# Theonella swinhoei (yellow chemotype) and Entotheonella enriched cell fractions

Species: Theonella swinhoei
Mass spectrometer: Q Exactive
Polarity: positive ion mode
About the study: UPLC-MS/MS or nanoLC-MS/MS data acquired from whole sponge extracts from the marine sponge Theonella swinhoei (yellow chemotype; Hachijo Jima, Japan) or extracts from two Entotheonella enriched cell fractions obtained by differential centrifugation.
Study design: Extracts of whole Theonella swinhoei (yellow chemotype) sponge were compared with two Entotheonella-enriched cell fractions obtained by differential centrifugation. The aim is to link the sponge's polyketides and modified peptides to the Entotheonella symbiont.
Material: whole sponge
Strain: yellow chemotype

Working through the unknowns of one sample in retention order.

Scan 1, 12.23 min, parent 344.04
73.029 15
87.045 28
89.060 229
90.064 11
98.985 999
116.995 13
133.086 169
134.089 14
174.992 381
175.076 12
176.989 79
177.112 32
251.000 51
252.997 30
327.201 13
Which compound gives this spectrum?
Low-mass fragments fit 89.060 C4H9O2+. Often a marker: 89.060 (polyethylene glycol unit); isomers are possible. No formula scored well. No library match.

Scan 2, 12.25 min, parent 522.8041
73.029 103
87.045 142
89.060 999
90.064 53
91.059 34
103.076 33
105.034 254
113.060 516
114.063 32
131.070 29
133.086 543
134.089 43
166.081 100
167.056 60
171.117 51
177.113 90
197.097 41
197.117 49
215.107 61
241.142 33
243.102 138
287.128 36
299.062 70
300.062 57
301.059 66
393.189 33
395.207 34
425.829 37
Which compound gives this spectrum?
Low-mass fragments fit 113.060 C6H9O2+, 89.060 C4H9O2+, 87.045 C4H7O2+, 73.029 C3H5O2+. Often a marker: 89.060 (polyethylene glycol unit); isomers are possible. No formula scored well. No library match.

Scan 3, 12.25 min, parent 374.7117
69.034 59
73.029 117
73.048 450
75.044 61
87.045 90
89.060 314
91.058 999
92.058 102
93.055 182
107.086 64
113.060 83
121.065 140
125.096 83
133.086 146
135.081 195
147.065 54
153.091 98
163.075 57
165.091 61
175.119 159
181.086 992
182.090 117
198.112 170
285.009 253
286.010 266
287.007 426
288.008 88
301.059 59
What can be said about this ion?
Low-mass fragments fit 135.081 C9H11O+, 125.096 C8H13O+, 121.065 C8H9O+, 113.060 C6H9O2+, 107.086 C8H11+, 93.055 C3H9O3+, 89.060 C4H9O2+, 87.045 C4H7O2+, 75.044 C3H7O2+, 73.029 C3H5O2+, 69.034 C4H5O+. Often a marker: 89.060 (polyethylene glycol unit); isomers are possible. No formula scored well. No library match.

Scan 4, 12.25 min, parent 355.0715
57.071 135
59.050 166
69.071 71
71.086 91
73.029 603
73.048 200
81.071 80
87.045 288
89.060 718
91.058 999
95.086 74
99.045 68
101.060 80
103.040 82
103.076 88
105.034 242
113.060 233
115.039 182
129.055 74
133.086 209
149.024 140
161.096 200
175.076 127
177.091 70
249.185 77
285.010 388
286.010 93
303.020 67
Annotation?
Low-mass fragments fit 129.055 C6H9O3+, 115.039 C5H7O3+, 113.060 C6H9O2+, 103.076 C5H11O2+, 103.040 C4H7O3+, 101.060 C5H9O2+, 99.045 C5H7O2+, 95.086 C7H11+, 89.060 C4H9O2+, 87.045 C4H7O2+, 81.071 C6H9+, 73.029 C3H5O2+, 71.086 C5H11+, 69.071 C5H9+. Often a marker: 89.060 (polyethylene glycol unit); isomers are possible. No formula scored well. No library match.

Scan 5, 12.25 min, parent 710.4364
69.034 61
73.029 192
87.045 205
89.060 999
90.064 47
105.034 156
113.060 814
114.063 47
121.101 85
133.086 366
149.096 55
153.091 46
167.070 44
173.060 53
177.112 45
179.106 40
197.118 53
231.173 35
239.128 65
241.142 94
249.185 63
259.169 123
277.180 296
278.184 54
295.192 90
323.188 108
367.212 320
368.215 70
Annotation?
Low-mass fragments fit 121.101 C9H13+, 113.060 C6H9O2+, 89.060 C4H9O2+, 87.045 C4H7O2+, 73.029 C3H5O2+, 69.034 C4H5O+. Often a marker: 89.060 (polyethylene glycol unit); isomers are possible. No formula scored well. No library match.

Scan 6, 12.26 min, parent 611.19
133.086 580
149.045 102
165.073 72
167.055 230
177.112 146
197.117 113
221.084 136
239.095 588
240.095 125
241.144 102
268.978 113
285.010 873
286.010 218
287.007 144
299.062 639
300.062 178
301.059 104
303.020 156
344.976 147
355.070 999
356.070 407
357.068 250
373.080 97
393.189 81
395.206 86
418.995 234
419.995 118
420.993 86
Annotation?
Likely siloxane background ion. Estimated probability 0.95.

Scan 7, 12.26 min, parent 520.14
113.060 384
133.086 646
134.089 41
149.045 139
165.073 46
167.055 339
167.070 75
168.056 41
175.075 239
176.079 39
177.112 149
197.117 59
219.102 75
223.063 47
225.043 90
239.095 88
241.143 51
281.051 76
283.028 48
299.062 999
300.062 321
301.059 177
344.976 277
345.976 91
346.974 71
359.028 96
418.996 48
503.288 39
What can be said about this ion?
Likely siloxane background ion. Estimated probability 0.95.

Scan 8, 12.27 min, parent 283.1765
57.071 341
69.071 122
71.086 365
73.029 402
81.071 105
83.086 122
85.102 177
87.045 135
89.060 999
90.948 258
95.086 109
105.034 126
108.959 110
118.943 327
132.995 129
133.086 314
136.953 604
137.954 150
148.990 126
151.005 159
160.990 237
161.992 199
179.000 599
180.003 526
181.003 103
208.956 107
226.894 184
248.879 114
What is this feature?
Low-mass fragments fit 89.060 C4H9O2+, 85.102 C6H13+, 83.086 C6H11+, 81.071 C6H9+, 73.029 C3H5O2+, 71.086 C5H11+, 69.071 C5H9+. Often a marker: 89.060 (polyethylene glycol unit); isomers are possible. No formula scored well. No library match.

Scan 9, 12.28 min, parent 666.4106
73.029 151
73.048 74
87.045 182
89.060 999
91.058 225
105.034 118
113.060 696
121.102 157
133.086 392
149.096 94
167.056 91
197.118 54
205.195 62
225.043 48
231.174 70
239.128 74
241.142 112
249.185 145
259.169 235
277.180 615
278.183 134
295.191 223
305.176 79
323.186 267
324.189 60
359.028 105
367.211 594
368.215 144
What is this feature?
Low-mass fragments fit 121.102 C9H13+, 113.060 C6H9O2+, 89.060 C4H9O2+, 87.045 C4H7O2+, 73.029 C3H5O2+. Often a marker: 89.060 (polyethylene glycol unit); isomers are possible. No formula scored well. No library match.

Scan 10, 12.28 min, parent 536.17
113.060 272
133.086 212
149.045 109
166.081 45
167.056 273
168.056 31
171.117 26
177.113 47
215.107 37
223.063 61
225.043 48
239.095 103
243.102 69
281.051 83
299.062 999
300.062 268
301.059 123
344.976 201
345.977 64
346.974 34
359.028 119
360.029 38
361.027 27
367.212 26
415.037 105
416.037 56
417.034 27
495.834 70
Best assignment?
Likely siloxane background ion. Estimated probability 0.95.

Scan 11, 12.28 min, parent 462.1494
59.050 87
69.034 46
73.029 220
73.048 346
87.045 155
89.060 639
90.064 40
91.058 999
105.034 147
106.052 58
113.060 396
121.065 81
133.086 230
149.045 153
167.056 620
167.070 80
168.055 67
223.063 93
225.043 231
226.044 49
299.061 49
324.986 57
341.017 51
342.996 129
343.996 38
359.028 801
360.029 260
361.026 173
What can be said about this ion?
Likely siloxane background ion. Estimated probability 0.95.

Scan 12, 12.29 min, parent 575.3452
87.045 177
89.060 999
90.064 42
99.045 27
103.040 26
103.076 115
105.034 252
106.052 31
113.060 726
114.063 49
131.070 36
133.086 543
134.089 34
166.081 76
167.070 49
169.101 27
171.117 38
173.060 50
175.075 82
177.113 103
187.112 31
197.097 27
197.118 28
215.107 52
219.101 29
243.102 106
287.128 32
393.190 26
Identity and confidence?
Low-mass fragments fit 113.060 C6H9O2+, 103.076 C5H11O2+, 89.060 C4H9O2+, 87.045 C4H7O2+. Often a marker: 89.060 (polyethylene glycol unit); isomers are possible. No formula scored well. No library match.

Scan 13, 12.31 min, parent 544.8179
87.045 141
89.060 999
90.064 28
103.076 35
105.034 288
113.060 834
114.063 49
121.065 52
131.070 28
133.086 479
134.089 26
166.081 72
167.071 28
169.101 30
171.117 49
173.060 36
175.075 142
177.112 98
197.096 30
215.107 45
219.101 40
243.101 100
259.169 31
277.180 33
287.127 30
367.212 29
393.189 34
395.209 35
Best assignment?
Low-mass fragments fit 121.065 C8H9O+, 113.060 C6H9O2+, 89.060 C4H9O2+, 87.045 C4H7O2+. Often a marker: 89.060 (polyethylene glycol unit); isomers are possible. No formula scored well. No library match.

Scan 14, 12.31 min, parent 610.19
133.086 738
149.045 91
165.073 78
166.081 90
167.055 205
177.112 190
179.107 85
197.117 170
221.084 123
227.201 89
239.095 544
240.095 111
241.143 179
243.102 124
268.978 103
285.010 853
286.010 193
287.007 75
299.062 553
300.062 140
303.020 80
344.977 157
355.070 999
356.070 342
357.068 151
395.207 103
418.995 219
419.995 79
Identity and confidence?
Low-mass fragments fit 149.045 C5H9O5+. No formula scored well. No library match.

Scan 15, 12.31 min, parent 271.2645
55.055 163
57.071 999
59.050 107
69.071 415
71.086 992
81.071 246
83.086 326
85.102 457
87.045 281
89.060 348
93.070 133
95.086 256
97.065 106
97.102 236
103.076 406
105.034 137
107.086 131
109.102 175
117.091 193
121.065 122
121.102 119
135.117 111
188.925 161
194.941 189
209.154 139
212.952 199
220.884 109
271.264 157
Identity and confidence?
Low-mass fragments fit 117.091 C6H13O2+, 103.076 C5H11O2+, 97.102 C7H13+, 89.060 C4H9O2+, 87.045 C4H7O2+, 85.102 C6H13+, 83.086 C6H11+, 71.086 C5H11+, 69.071 C5H9+, 59.050 C3H7O+. Often a marker: 89.060 (polyethylene glycol unit); isomers are possible. No formula scored well. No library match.

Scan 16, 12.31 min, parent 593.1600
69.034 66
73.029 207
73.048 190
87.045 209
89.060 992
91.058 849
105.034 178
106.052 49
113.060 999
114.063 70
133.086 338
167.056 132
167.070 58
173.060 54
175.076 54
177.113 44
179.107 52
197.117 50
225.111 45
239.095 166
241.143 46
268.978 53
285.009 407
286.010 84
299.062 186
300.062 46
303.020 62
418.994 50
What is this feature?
Low-mass fragments fit 113.060 C6H9O2+, 89.060 C4H9O2+, 87.045 C4H7O2+, 73.029 C3H5O2+, 69.034 C4H5O+. Often a marker: 89.060 (polyethylene glycol unit); isomers are possible. No formula scored well. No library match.

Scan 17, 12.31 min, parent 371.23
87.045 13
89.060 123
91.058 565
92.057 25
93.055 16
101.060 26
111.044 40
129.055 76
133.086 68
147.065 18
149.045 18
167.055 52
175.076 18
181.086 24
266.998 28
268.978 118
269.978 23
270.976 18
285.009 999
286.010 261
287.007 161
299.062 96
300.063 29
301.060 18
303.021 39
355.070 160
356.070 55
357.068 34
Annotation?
Likely siloxane background ion. Estimated probability 0.95.

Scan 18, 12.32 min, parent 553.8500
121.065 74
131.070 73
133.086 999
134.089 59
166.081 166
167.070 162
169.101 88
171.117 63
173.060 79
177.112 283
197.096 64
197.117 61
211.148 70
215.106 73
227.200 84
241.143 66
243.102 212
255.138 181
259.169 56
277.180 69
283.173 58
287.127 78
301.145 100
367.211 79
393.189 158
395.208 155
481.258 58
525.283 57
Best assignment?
Low-mass fragments fit 131.070 C6H11O3+, 121.065 C8H9O+. No formula scored well. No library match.

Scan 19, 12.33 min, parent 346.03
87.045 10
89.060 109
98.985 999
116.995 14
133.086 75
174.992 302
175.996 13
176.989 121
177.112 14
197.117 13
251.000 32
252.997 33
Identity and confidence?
Low-mass fragments fit 89.060 C4H9O2+. No formula scored well. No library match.
